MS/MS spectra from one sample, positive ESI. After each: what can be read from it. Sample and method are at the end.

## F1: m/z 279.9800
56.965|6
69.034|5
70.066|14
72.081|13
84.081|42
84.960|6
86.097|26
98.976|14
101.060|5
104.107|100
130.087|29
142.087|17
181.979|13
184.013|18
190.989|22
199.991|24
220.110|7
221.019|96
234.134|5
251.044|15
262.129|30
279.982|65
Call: Fragments with one fitting formula: 72.081 C4H10N+, 70.066 C4H8N+, 69.034 C4H5O+. Formula: undetermined. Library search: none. Eluted at 0.3 min.

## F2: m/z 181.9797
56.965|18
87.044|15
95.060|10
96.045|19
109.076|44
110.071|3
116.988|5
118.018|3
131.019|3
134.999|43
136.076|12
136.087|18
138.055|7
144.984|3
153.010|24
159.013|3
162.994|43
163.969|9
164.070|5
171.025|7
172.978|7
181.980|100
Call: Losses from the precursor: H2O to 163.969. Formula: undetermined. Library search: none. Eluted at 0.3 min.

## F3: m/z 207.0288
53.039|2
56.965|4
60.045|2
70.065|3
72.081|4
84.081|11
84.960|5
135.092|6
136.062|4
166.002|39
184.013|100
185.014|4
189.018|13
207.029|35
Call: Likely metal adduct ion. (p = 0.69). Eluted at 0.3 min.

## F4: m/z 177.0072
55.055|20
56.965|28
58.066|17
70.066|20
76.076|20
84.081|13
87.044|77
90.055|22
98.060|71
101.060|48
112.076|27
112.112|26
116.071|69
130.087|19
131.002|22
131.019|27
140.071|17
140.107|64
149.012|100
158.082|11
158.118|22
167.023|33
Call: Reads as calcium adduct ion (CaC4H9O5+). A better scan would help confirm this. (p = 0.81). Eluted at 0.3 min.

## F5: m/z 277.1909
70.066|4 C4H8N+
72.081|31 C4H10N+
84.081|22 C5H10N+
86.060|5 C4H8NO+
107.049|8 C7H7O+
114.066|4
124.039|6 C6H6NO2+
130.087|8 C6H12NO2+
149.060|4 C9H9O2+
161.092|17
176.082|24
178.099|5
206.118|100 C12H16NO2+ (loss of C4H9N)
207.076|4
231.135|5
232.073|5
232.108|5
249.099|5
254.056|5
277.192|58 precursor
Call: Ion formula probably C16H25N2O2+. (p = 0.66). Eluted at 0.4 min.
Candidates for C16H24N2O2 [M+H]+, with the chance of each: 0.14 O=C(CCc1ccc(O)cc1)NCCCN1CCCC1 (in silico) | 0.86 something else

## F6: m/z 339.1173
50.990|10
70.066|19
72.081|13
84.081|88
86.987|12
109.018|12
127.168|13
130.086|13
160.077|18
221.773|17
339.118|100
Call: Fragments with one fitting formula: 130.086 C6H12NO2+, 84.081 C5H10N+, 72.081 C4H10N+, 70.066 C4H8N+. Formula: undetermined. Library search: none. Eluted at 0.5 min.

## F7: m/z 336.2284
107.049|23 C7H7O+
131.839|6
188.193|6
206.118|100 C12H16NO2+
336.228|74 precursor
Call: Likely formula C18H29N3O3 ([M+H]+, ion C18H30N3O3+). Likely class: Phenols. A better scan would help confirm this. (p = 0.92). Eluted at 1.3 min.
Candidates for C18H29N3O3 [M+H]+, with the chance of each: 0.20 CC(=O)NCCCCNCCCNC(=O)CCc1ccc(O)cc1 (in silico) | 0.80 something else

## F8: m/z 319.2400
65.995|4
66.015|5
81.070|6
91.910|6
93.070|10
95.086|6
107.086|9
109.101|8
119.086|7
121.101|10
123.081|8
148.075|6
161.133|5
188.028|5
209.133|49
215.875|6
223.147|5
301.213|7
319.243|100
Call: Fragments with one fitting formula: 161.133 C12H17+, 123.081 C8H11O+, 121.101 C9H13+, 119.086 C9H11+, 109.101 C8H13+, 107.086 C8H11+, 95.086 C7H11+, 93.070 C7H9+, 81.070 C6H9+. Formula: undetermined. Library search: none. Eluted at 3.7 min.

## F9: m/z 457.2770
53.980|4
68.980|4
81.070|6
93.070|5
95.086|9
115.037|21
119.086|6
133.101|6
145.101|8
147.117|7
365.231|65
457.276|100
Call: Fragments with one fitting formula: 147.117 C11H15+, 145.101 C11H13+, 133.101 C10H13+, 119.086 C9H11+, 95.086 C7H11+, 93.070 C7H9+, 81.070 C6H9+. Candidate ion formulas, none certain: C22H42NaO8+ 0.49. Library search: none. Eluted at 4.7 min.

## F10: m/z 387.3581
55.055|8 C4H7+
72.081|54 C4H10N+
81.070|12 C6H9+
95.085|28 C7H11+
107.086|9 C8H11+
109.101|12 C8H13+
119.086|9 C9H11+
121.101|11 C9H13+
126.022|29
133.101|11 C10H13+
145.101|12 C11H13+
147.117|18 C11H15+
149.133|8 C11H17+
159.117|17 C12H15+
161.133|11 C12H17+
213.164|10
227.181|10
352.322|100 C22H42NO2+ (loss of H2O + NH3)
369.279|94
369.348|74 C22H45N2O2+ (loss of H2O)
370.284|13
387.358|69 precursor
Call: Likely formula C22H46N2O3 ([M+H]+, ion C22H47N2O3+). (p = 0.79). Eluted at 5.3 min.

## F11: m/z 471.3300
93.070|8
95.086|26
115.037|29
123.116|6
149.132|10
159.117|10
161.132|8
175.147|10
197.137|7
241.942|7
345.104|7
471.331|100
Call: Fragments with one fitting formula: 161.132 C12H17+, 159.117 C12H15+, 149.132 C11H17+, 123.116 C9H15+, 95.086 C7H11+, 93.070 C7H9+. Formula: undetermined. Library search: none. Eluted at 5.4 min.

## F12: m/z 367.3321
72.081|55 C4H10N+
81.070|11 C6H9+
95.086|7 C7H11+
97.101|5 C7H13+
293.213|8
350.305|77 C22H40NO2+ (loss of NH3)
367.333|100 precursor
Call: Tentatively the lipid FA 18:2;O amide of putrescine (C22H42N2O2, [M+H]+). (p = 0.69). Eluted at 5.6 min.

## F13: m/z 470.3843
60.081|12 C3H10N+
62.140|6
85.029|100 C4H5O2+
121.249|5
470.387|51 precursor
Call: The ion is C27H52NO5+. (p = 0.96). Eluted at 5.8 min.

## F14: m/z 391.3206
69.070|16 C5H9+
81.070|10 C6H9+
83.086|15 C6H11+
95.086|17 C7H11+
97.101|14 C7H13+
123.044|72 C7H7O2+
126.022|37
163.077|9
391.322|100 precursor
Call: Ion formula probably C25H43O3+. (p = 0.65). Eluted at 6.7 min.
Candidates for C25H42O3 [M+H]+, with the chance of each: 0.13 1-(3,5-dihydroxyphenyl)nonadecan-2-one, CCCCCCCCCCCCCCCCCC(=O)Cc1cc(O)cc(O)c1 | 0.07 OCCCCCCCCC=CCCCCCCCCCc1cc(O)cc(O)c1 (in silico) | 0.03 2-[(Z,2S)-2-hydroxynonadec-14-enyl]benzene-1,4-diol, CCCCC=CCCCCCCCCCCCC(O)Cc1cc(O)ccc1O | 0.77 something else

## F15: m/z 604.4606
57.070|6 C4H9+
62.034|4
62.062|4
67.054|12 C5H7+
69.070|7 C5H9+
71.086|8 C5H11+
81.070|20 C6H9+
83.086|5 C6H11+
95.086|29 C7H11+
97.101|7 C7H13+
109.101|23 C8H13+
123.117|8 C9H15+
124.006|34 C2H6NO3S+
252.268|8 C17H34N+
253.216|69 C16H29O2+
270.243|7 C16H32NO2+
334.241|100 C17H36NO3S+
361.330|5 C21H45O4+
586.451|41 C33H64NO5S+ (loss of H2O)
Call: Likely formula C33H65NO6S ([M+H]+, ion C33H66NO6S+). (p = 0.80). Eluted at 6.7 min.

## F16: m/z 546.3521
57.070|5 C4H9+
71.086|7 C5H11+
80.948|7
81.070|6 C6H9+
86.097|45 C5H12N+
104.107|47 C5H14NO+
146.982|100 C2H5NaO4P+
156.170|6
181.946|6
341.305|28 C21H41O3+
424.688|6
469.344|7 C25H51NaO4P+ (loss of CH3NO3)
487.278|32 C23H45NaO7P+ (loss of C3H9N)
546.348|8 precursor
Call: Likely formula C26H54NO7P ([M+Na]+, ion C26H54NNaO7P+). (p = 0.96). Eluted at 6.7 min.

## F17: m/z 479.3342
54.932|2
55.057|2
99.105|2
115.037|39 C3H8NaO3+
137.060|16 C8H9O2+
139.896|2
164.940|2
377.312|2
417.372|4
479.334|100 precursor
Call: Ion formula probably C26H48NaO6+. (p = 0.50). Eluted at 6.8 min.

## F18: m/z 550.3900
56.889|4
86.097|11 C5H12N+
104.107|98 C5H14NO+
184.073|100 C5H15NO4P+
310.729|5
356.791|5
481.953|5
Call: Probably LPC 20:1, C28H56NO7P, as [M+H]+. (p = 0.89). Eluted at 7.0 min.

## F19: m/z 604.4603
57.070|5 C4H9+
67.055|4
69.070|9 C5H9+
71.086|9 C5H11+
81.070|17 C6H9+
83.086|13 C6H11+
85.101|5 C6H13+
95.086|28 C7H11+
97.101|5 C7H13+
109.101|15 C8H13+
123.117|5 C9H15+
124.007|38 C2H6NO3S+
239.201|5 C15H27O2+
252.269|11 C17H34N+
253.216|63 C16H29O2+
270.242|14 C16H32NO2+
320.225|4
334.241|100 C17H36NO3S+
334.280|5
348.257|16 C18H38NO3S+
352.251|16 C17H38NO4S+
586.450|35 C33H64NO5S+ (loss of H2O)
Call: Likely formula C33H65NO6S ([M+H]+, ion C33H66NO6S+). (p = 0.81). Eluted at 7.2 min.

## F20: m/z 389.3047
53.978|6
123.044|100 C7H7O2+
137.060|35 C8H9O2+
193.800|7
280.760|8
389.308|10 precursor
Call: Ion formula probably C25H41O3+. (p = 0.90). Eluted at 7.5 min.

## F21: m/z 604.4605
57.070|11 C4H9+
67.055|5 C5H7+
69.070|5 C5H9+
71.013|3
71.086|9 C5H11+
81.070|14 C6H9+
83.086|9 C6H11+
95.085|24 C7H11+
97.101|11 C7H13+
109.101|15 C8H13+
123.117|9 C9H15+
124.006|28 C2H6NO3S+
239.201|10 C15H27O2+
252.269|14 C17H34N+
253.216|62 C16H29O2+
267.230|3
270.243|20 C16H32NO2+
334.241|100 C17H36NO3S+
348.257|18 C18H38NO3S+
352.251|15 C17H38NO4S+
376.252|3
586.448|25 C33H64NO5S+ (loss of H2O)
Call: Likely formula C33H65NO6S ([M+H]+, ion C33H66NO6S+). (p = 0.81). Eluted at 7.7 min.

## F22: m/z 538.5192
55.055|3 C4H7+
56.050|3 C3H6N+
57.070|6 C4H9+
60.045|13 C2H6NO+
67.055|16 C5H7+
69.070|11 C5H9+
71.086|3 C5H11+
81.070|23 C6H9+
83.086|13 C6H11+
84.044|8 C4H6NO+
95.086|20 C7H11+
97.101|8 C7H13+
104.107|3 C5H14NO+
109.101|13 C8H13+
111.117|3 C8H15+
123.117|3 C9H15+
266.284|9 C18H36N+
284.295|10 C18H38NO+
308.294|15 C20H38NO+
326.306|34 C20H40NO2+
520.513|12
538.519|100 precursor
Call: Tentatively the lipid Cer 34:0;O3 (C34H69NO4, [M+H-H2O]+). (p = 0.66). Eluted at 7.8 min.

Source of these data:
Organism: Mus musculus
Acquired on: Q Exactive
Study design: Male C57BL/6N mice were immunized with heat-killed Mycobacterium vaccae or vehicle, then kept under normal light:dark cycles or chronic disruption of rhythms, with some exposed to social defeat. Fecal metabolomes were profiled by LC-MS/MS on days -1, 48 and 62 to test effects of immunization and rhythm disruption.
This injection: method: C18 reverse phase, positive mode, Q Exactive; treatment: heat-killed Mycobacterium vaccae immunization (vs vehicle); time: day -1; setting: chronic disruption of rhythms; strain: C57BL/6N; latitude and longitude as deposited: 40.10 N, 107.25 W; material: feces; social defeat: SHC
Study: ONR Primary - Stool
